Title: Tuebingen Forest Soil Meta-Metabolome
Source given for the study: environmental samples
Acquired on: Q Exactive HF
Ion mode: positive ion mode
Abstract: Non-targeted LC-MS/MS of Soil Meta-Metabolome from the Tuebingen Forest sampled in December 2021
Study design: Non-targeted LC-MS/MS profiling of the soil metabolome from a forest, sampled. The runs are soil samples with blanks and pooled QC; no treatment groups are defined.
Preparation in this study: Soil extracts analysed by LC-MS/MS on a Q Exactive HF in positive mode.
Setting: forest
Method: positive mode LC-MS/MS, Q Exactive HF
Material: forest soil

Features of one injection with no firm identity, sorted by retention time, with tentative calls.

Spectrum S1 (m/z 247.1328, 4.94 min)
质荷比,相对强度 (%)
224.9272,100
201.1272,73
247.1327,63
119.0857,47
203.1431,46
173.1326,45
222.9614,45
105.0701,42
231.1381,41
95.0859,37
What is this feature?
Ion formula C15H19O3+; adduct and structure open. Estimated probability 1.00.

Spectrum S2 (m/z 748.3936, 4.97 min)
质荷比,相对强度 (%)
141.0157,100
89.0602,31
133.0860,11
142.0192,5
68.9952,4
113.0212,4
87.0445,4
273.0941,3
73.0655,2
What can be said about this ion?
Fragments with one fitting formula: 89.0602 C4H9O2+.

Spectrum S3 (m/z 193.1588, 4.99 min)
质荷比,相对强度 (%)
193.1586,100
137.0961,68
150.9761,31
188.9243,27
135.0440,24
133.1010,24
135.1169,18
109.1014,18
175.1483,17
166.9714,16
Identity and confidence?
Likely formula C13H20O ([M+H]+, ion C13H21O+). Estimated probability 0.77.

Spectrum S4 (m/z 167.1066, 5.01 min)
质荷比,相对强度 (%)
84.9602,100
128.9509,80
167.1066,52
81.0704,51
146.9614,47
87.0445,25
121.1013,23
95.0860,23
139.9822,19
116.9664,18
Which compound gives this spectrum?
Fragments: 95.0860 C7H11+, 87.0445 C4H7O2+, 81.0704 C6H9+. Likely formula C10H14O2 ([M+H]+, ion C10H15O2+). Some main peaks are unassigned, so the spectrum may be mixed.

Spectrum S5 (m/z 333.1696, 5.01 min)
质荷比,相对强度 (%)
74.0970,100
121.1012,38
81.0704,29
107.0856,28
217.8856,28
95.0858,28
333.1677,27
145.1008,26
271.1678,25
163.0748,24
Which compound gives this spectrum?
Assigned ions: 145.1008 C11H13+, 107.0856 C8H11+, 95.0858 C7H11+, 81.0704 C6H9+. Tentative composition C19H25O5+. Estimated probability 0.85.

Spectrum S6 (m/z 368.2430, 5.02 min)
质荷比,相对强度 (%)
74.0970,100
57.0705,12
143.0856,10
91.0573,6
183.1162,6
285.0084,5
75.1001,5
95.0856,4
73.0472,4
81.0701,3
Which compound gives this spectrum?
Fragments: 183.1162 C14H15+, 143.0856 C11H11+, 57.0705 C4H9+. Tentative composition C20H34NO5+. Estimated probability 0.79.

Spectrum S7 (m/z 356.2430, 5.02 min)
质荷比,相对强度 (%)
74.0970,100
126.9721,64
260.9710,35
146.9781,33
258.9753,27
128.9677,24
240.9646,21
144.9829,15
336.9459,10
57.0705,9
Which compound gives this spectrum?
Tentative composition C19H34NO5+. Some main peaks are unassigned, so the spectrum may be mixed.

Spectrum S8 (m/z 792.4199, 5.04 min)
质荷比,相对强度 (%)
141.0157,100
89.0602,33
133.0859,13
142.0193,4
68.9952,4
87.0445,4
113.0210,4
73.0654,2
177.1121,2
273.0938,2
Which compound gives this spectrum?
Fragments with one fitting formula: 89.0602 C4H9O2+.

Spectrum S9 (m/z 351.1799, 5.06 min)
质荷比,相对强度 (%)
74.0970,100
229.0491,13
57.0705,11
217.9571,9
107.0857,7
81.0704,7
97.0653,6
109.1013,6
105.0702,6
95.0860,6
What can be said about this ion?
Fragments: 107.0857 C8H11+, 57.0705 C4H9+. Likely formula C19H26O6 ([M+H]+, ion C19H27O6+). Some main peaks are unassigned, so the spectrum may be mixed.

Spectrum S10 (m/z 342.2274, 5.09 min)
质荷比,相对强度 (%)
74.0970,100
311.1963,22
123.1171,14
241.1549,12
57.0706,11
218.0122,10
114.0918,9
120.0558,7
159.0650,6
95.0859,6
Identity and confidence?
Main product ions: 123.1171 C9H15+, 74.0970 C4H12N+. Tentative composition C18H32NO5+. Estimated probability 0.65.

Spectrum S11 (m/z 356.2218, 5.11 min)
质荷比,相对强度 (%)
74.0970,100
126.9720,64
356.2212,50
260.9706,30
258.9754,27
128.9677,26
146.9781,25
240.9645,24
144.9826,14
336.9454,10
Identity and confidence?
Tentative composition C22H30NO3+. Some main peaks are unassigned, so the spectrum may be mixed.

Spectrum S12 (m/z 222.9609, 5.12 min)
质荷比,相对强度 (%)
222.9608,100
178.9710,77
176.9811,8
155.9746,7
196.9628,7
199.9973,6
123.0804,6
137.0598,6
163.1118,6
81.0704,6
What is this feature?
Precursor loses CO2 to 178.9710.

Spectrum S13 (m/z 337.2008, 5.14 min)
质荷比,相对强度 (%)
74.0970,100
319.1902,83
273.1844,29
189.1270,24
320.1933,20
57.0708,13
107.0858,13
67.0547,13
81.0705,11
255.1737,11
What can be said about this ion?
Main product ions: 319.1902 C19H27O4+, 189.1270 C13H17O+. Likely formula C19H28O5 ([M+H]+, ion C19H29O5+). Estimated probability 0.77.

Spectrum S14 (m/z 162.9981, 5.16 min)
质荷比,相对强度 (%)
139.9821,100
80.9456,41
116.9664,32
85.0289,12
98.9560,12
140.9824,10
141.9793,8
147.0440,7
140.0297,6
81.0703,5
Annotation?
Reads as inorganic or metal-containing ion. Estimated probability 0.80.

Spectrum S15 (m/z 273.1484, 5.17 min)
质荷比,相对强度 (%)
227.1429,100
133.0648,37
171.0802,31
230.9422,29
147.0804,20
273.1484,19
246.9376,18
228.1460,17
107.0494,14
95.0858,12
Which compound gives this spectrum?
Fragments: 227.1429 C16H19O+, 133.0648 C9H9O+. Likely formula C17H20O3 ([M+H]+, ion C17H21O3+). Estimated probability 0.82.
Possible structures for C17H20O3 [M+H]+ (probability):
  0.12 CC1(C(=O)O)CCCC2(C)c3ccccc3C(=O)CC12
  0.11 CC12CCC3c4ccc(O)cc4CCC3C1COC2=O
  0.77 not listed

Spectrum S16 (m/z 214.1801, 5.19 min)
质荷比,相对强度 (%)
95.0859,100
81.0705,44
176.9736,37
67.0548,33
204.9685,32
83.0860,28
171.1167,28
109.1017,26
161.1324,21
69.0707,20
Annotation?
Fragments: 95.0859 C7H11+, 83.0860 C6H11+, 81.0705 C6H9+, 67.0548 C5H7+. Likely formula C12H20O2 ([M+NH4]+, ion C12H24NO2+). Estimated probability 0.75.

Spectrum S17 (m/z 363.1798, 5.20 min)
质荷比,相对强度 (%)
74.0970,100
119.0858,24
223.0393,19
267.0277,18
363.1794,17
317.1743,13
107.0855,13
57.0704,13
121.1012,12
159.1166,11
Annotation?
Fragment formulas: 159.1166 C12H15+, 119.0858 C9H11+, 107.0855 C8H11+, 57.0704 C4H9+. Likely formula C20H26O6 ([M+H]+, ion C20H27O6+). Some main peaks are unassigned, so the spectrum may be mixed.

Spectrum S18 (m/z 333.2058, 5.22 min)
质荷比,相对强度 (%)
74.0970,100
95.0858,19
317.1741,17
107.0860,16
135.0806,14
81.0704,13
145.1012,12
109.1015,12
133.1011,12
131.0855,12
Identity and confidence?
Fragment formulas: 107.0860 C8H11+, 95.0858 C7H11+. Likely formula C20H28O4 ([M+H]+, ion C20H29O4+). Estimated probability 0.81.

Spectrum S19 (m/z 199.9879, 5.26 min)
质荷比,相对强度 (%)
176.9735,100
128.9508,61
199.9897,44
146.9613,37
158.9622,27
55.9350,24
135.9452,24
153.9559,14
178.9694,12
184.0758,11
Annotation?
Reads as inorganic or metal-containing ion. Estimated probability 0.65.

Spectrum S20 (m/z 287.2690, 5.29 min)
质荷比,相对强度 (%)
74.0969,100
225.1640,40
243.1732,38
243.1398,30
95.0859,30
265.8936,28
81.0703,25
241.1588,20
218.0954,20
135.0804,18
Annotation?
Tentative composition C16H35N2O2+. A better scan would help confirm this.

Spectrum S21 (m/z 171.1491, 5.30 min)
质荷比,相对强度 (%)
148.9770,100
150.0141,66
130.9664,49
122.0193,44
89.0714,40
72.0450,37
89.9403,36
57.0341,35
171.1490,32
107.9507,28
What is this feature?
Ion formula C9H19N2O+; adduct and structure open. A better scan would help confirm this. Some main peaks are unassigned, so the spectrum may be mixed.

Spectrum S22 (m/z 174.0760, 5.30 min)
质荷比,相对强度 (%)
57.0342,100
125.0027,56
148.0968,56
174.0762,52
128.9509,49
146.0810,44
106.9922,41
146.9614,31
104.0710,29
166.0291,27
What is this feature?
Main product ions: 146.0810 C6H12NO3+, 104.0710 C4H10NO2+, 57.0342 C3H5O+. Tentative composition C7H12NO4+.

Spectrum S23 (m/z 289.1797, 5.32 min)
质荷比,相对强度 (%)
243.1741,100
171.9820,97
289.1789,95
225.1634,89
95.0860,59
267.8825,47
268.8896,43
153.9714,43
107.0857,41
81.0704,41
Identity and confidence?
Main product ions: 243.1741 C17H23O+, 225.1634 C17H21+, 95.0860 C7H11+. Likely formula C18H24O3 ([M+H]+, ion C18H25O3+). Estimated probability 0.90.

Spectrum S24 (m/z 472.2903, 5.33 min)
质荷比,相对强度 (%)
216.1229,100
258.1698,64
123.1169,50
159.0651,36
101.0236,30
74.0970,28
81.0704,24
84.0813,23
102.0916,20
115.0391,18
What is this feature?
Formula candidates: C24H42NO8+ (82% of fragment height). Assuming C24H42NO8+: main product ions: 258.1698 C13H24NO4+, 216.1229 C10H18NO4+, 123.1169 C9H15+.

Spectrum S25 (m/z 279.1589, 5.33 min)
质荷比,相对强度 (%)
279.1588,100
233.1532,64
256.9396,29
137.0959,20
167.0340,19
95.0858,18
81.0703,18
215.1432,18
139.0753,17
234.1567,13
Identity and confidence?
Fragment formulas: 233.1532 C15H21O2+, 137.0959 C9H13O+. Likely formula C16H22O4 ([M+H]+, ion C16H23O4+). Estimated probability 0.83.
Possible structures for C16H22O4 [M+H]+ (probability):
  0.04 C=C1C2C(=CCOC=O)CCC1(C)C(C)CC2OC=O
  0.03 CC1(C)CCCC2(C)C3C(=CCC12)C(=O)OC3OC=O
  0.03 CC12C=CC3C(C)(C(=O)O)CCCC3(C)C1CC(=O)O2
  0.90 not listed

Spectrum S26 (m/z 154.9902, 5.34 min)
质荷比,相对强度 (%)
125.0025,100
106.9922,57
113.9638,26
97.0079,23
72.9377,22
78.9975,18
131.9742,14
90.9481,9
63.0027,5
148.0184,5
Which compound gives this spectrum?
Likely iron adduct ion: FeC4H7N2O+. A better scan would help confirm this. Estimated probability 0.89.

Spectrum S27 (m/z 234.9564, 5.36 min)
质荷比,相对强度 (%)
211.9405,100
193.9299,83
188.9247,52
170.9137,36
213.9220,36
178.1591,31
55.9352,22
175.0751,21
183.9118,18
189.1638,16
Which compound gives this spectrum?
Likely iron adduct ion: FeC5H8N2O3Cl+. Estimated probability 0.69.

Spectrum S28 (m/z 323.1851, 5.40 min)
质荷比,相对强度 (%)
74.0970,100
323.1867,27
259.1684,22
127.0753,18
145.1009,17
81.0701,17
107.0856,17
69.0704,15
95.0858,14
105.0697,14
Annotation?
Likely formula C18H26O5 ([M+H]+, ion C18H27O5+). Estimated probability 0.82.

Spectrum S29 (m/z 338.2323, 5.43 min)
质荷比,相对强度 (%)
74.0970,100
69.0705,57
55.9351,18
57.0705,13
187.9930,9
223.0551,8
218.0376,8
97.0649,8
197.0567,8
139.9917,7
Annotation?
Peaks explained: 69.0705 C5H9+, 57.0705 C4H9+. Tentative composition C19H32NO4+. Estimated probability 0.87.

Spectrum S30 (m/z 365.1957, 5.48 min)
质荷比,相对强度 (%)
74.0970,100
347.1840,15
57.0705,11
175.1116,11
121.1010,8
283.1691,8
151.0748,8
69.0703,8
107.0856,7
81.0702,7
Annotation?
Fragment formulas: 283.1691 C19H23O2+, 175.1116 C12H15O+, 151.0748 C9H11O2+, 107.0856 C8H11+, 69.0703 C5H9+, 57.0705 C4H9+. Likely formula C20H28O6 ([M+H]+, ion C20H29O6+). Some main peaks are unassigned, so the spectrum may be mixed.

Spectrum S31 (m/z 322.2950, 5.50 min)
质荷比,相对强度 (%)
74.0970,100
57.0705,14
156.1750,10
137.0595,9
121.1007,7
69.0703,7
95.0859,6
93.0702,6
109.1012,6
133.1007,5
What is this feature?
Fragments with one fitting formula: 109.1012 C8H13+, 95.0859 C7H11+, 93.0702 C7H9+, 74.0970 C4H12N+, 69.0703 C5H9+.

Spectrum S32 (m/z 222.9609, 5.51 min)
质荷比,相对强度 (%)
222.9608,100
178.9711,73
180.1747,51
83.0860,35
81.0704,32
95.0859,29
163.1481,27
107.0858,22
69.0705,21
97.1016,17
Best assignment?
Precursor loses CO2 to 178.9711.

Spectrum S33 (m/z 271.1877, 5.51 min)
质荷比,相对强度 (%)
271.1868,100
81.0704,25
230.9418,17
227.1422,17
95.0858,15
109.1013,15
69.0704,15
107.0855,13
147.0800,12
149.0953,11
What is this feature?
Fragments with one fitting formula: 69.0704 C5H9+.

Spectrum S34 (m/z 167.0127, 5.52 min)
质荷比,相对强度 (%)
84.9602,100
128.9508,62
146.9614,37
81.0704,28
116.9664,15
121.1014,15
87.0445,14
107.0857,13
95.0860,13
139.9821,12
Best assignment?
Reads as inorganic or metal-containing ion. A better scan would help confirm this. Estimated probability 0.78.
